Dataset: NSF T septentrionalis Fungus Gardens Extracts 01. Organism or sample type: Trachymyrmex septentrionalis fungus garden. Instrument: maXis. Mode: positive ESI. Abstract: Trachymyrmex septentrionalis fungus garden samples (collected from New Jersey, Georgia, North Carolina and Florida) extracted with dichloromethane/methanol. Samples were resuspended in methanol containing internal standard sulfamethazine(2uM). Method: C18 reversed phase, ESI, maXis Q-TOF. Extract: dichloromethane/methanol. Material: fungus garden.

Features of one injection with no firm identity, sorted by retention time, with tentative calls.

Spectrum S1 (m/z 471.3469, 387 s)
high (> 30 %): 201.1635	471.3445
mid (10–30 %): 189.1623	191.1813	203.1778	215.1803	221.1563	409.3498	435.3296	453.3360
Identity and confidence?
Ion formula C30H47O4+; adduct and structure open.

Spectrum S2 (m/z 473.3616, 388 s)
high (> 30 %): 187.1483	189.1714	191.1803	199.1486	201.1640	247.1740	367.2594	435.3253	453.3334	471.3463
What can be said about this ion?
Ion formula C30H49O4+; adduct and structure open.

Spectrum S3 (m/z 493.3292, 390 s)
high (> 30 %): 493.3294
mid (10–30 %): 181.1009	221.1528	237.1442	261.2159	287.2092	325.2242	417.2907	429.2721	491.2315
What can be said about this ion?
Ion formula probably C30H46NaO4+. A better scan would help confirm this.

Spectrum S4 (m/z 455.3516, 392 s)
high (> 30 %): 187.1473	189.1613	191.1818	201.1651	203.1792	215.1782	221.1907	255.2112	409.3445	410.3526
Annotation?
Ion formula C30H47O3+; adduct and structure open.

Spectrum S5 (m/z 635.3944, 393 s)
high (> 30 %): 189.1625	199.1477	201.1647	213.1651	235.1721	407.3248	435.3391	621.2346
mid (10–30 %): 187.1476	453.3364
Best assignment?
Ion formula C39H55O7+; adduct and structure open. A better scan would help confirm this. Some main peaks are unassigned, so the spectrum may be mixed.

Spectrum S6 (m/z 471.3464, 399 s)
high (> 30 %): 471.3459 [C30H47O4+ (precursor)]
mid (10–30 %): 189.1640 [C14H21+]	191.1795 [C14H23+]	201.1642 [C15H21+]	217.1581 [C15H21O+]	235.1681 [C15H23O2+]	407.3290 [C29H43O+ (loss of CH2O2 + H2O)]	425.3434	435.3252 [C30H43O2+ (loss of 2 H2O)]	453.3347 [C30H45O3+ (loss of H2O)]
Annotation?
C30H47O4+; most likely C30H46O4 as [M+H]+. No structure assigned. Estimated probability 0.92.

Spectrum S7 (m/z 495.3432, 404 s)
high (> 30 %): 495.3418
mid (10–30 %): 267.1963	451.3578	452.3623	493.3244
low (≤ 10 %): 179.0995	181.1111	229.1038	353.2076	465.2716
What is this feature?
Ion formula probably C30H48NaO4+.

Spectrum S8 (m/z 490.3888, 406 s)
high (> 30 %): 189.1630 [C14H21+]	203.1785 [C15H23+]	205.1582 [C14H21O+]	207.1757	313.2507	409.3479 [C29H45O+ (loss of CH7NO3)]
mid (10–30 %): 201.1639 [C15H21+]	233.1863	437.3011	437.3417 [C30H45O2+ (loss of 2 H2O + NH3)]
Best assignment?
[M+NH4]+ of C30H48O4; best candidate, uncertain: Maslinic acid, CC1(C)CCC2(C(=O)O)CCC3(C)C(=CCC4C5(C)CC(O)C(O)C(C)(C)C5CCC43C)C2C1. Likely class: Prenol lipids. Estimated probability 0.56.
Structure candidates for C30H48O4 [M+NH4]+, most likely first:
  Maslinic acid, CC1(C)CCC2(C(=O)O)CCC3(C)C(=CCC4C5(C)CC(O)C(O)C(C)(C)C5CCC43C)C2C1 (56%)
  Echinocystic acid, CC1(C)CCC2(C(=O)O)C(O)CC3(C)C(=CCC4C5(C)CCC(O)C(C)(C)C5CCC43C)C2C1 (8%)
  Priverogenin A, CC1(C)CC(O)C2(C=O)C(O)CC3(C)C(=CCC4C5(C)CCC(O)C(C)(C)C5CCC43C)C2C1 (6%)
  CC1C(O)CC2(C(=O)O)CCC3(C)C(=CCC4C5(C)CCC(O)C(C)(C)C5CCC43C)C2C1C (3%)
  not listed (27%)
